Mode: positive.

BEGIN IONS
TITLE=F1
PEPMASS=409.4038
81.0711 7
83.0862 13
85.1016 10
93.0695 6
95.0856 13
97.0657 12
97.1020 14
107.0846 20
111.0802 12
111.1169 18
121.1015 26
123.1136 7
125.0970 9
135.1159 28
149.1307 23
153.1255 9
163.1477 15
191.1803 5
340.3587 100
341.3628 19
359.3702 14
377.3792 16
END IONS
Precursor loses CH4O to 377.3792. By mass alone: 163.1477 C12H19+, 121.1015 C9H13+, 111.1169 C8H15+, 95.0856 C7H11+, 93.0695 C7H9+, 85.1016 C6H13+, 83.0862 C6H11+. No confident formula. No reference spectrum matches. Elutes at 11.2 min.

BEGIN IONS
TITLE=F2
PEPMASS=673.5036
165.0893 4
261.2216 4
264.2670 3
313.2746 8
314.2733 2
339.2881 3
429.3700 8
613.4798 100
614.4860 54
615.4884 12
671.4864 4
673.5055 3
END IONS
Tentative composition C39H70NaO7+. Elutes at 11.2 min.
Annotated peaks: m/z 313.2746 C19H37O3+; m/z 429.3700 C27H50NaO2+; m/z 613.4798 C37H66NaO5+ (loss of C2H4O2); m/z 614.4860 C37H67NaO5+•; m/z 673.5055 C39H70NaO7+ (precursor)

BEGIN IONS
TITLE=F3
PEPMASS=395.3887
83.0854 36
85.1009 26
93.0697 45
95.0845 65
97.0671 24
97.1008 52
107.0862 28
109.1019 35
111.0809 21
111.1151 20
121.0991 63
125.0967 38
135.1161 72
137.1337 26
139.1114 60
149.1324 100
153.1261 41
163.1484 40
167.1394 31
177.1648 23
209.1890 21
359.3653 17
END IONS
Tentative composition C26H51O2+. Elutes at 11.2 min.
Annotated peaks: m/z 83.0854 C6H11+; m/z 85.1009 C6H13+; m/z 93.0697 C7H9+; m/z 97.1008 C7H13+; m/z 107.0862 C8H11+; m/z 109.1019 C8H13+; m/z 111.0809 C7H11O+; m/z 125.0967 C8H13O+; m/z 135.1161 C10H15+; m/z 139.1114 C9H15O+; m/z 149.1324 C11H17+; m/z 163.1484 C12H19+; m/z 177.1648 C13H21+; m/z 209.1890 C14H25O+

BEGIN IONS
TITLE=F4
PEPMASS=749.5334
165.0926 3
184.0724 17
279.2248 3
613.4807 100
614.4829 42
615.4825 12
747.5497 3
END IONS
Candidate ion formulas, none certain: C40H78O10P+, score 0.67. If right, neutral C40H77O10P, [M+H]+. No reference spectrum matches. Elutes at 11.5 min.

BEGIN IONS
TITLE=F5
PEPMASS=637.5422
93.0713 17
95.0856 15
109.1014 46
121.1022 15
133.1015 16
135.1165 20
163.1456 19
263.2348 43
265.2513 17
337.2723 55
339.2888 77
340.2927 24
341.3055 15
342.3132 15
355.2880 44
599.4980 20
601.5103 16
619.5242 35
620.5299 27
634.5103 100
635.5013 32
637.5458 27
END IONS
Ion formula C39H73O6+; adduct and structure open. Elutes at 11.5 min.

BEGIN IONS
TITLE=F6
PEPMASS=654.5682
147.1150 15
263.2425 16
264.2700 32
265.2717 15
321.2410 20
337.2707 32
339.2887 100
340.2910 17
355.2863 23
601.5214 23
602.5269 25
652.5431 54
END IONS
Tentative composition C39H76NO6+. Another ion of the same compound would help confirm this. Elutes at 11.5 min.
Annotated peaks: m/z 321.2410 C20H33O3+; m/z 339.2887 C21H39O3+; m/z 355.2863 C24H37NO+•; m/z 601.5214 C39H69O4+ (loss of 2 H2O + NH3); m/z 602.5269 C39H70O4+•

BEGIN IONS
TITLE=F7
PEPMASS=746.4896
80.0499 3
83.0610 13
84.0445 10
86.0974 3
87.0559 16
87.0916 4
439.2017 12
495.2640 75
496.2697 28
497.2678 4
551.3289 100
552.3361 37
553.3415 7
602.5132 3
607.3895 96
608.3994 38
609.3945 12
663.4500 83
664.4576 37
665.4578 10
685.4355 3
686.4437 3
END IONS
By mass alone: 87.0559 C3H7N2O+, 84.0445 C4H6NO+, 83.0610 C4H7N2+. No confident formula. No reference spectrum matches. Elutes at 11.8 min.

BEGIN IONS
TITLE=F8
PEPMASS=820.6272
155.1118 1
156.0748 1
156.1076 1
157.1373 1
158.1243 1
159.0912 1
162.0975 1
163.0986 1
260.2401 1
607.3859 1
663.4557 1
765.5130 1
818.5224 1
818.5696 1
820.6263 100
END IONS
Tentative composition C46H87NNaO9+. Another ion of the same compound would help confirm this. Elutes at 11.8 min.

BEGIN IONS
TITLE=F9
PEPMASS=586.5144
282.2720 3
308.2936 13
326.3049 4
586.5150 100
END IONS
C36H69NNaO3+; most likely C36H69NO3 as [M+Na]+. No structure assigned. Another ion of the same compound would help confirm this. Elutes at 12.4 min.
Annotated peaks: m/z 326.3049 C20H40NO2+; m/z 586.5150 C36H69NNaO3+ (precursor)

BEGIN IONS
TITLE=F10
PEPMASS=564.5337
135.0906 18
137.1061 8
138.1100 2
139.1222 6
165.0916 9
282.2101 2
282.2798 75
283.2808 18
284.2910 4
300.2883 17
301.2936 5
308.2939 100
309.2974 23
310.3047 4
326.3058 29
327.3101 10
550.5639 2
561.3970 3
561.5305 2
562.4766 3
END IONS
C36H70NO3+; most likely C36H69NO3 as [M+H]+. No structure assigned. Elutes at 12.4 min.
Annotated peaks: m/z 165.0916 C10H13O2+; m/z 282.2798 C18H36NO+; m/z 308.2939 C20H38NO+; m/z 326.3058 C20H40NO2+
Chance of each structure for C36H69NO3 [M+H]+: CCCCCCCCC=CCCCCCCCC(=O)OCCNC(=O)CCCCCCCCCCCCCCC (in silico): 0.10; CCCCCCCCC=CCCCCCCCC(=O)NCCOC(=O)CCCCCCCCCCCCCCC (in silico): 0.09; N-hexadecanoyl-N-(2-hydroxyethyl)octadec-9-enamide, CCCCCCCCC=CCCCCCCCC(=O)N(CCO)C(=O)CCCCCCCCCCCCCCC: 0.05; other: 0.76

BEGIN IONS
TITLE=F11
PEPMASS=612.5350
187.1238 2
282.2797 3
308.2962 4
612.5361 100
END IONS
Tentatively 2-[(9Z)-octadecenoylamino]ethyl (9Z)-octadecenoate, CCCCCCCCC=CCCCCCCCC(=O)NCCOC(=O)CCCCCCCC=CCCCCCCCC or a related isomer (C38H71NO3, [M+Na]+). Another ion of the same compound would help confirm this. Elutes at 12.5 min.
Annotated peaks: m/z 282.2797 C18H36NO+; m/z 308.2962 C20H38NO+; m/z 612.5361 C38H71NNaO3+ (precursor)

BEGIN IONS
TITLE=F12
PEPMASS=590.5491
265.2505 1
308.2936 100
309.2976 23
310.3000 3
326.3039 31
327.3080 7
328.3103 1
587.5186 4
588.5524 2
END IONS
Tentatively 2-[(9Z)-octadecenoylamino]ethyl (9Z)-octadecenoate, CCCCCCCCC=CCCCCCCCC(=O)NCCOC(=O)CCCCCCCC=CCCCCCCCC or a related isomer (C38H71NO3, [M+H]+). Class: Fatty Acyls. Elutes at 12.5 min.
Annotated peaks: m/z 308.2936 C20H38NO+; m/z 326.3039 C20H40NO2+
Chance of each structure for C38H71NO3 [M+H]+: 2-[(9Z)-octadecenoylamino]ethyl (9Z)-octadecenoate, CCCCCCCCC=CCCCCCCCC(=O)NCCOC(=O)CCCCCCCC=CCCCCCCCC: 0.61; other: 0.39

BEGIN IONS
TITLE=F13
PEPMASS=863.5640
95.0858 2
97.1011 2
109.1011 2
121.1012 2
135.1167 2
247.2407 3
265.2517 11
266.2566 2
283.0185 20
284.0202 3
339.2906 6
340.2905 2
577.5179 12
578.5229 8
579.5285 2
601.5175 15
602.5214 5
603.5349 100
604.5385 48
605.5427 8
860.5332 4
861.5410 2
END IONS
C45H84O13P+; most likely C45H83O13P as [M+H]+. No structure assigned. Elutes at 13.3 min.
Annotated peaks: m/z 265.2517 C18H33O+; m/z 339.2906 C21H39O3+; m/z 577.5179 C37H69O4+; m/z 601.5175 C39H69O4+; m/z 603.5349 C39H71O4+

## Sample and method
Source given for the study: food metagenome
Instrument: maXis
Study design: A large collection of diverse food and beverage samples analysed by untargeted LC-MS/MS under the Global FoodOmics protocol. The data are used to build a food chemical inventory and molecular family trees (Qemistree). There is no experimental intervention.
Sample: method: dilution 5x; material: peanut
Project: GFOP - subsets - Qemistree
Keywords: food, global foodomics
MassIVE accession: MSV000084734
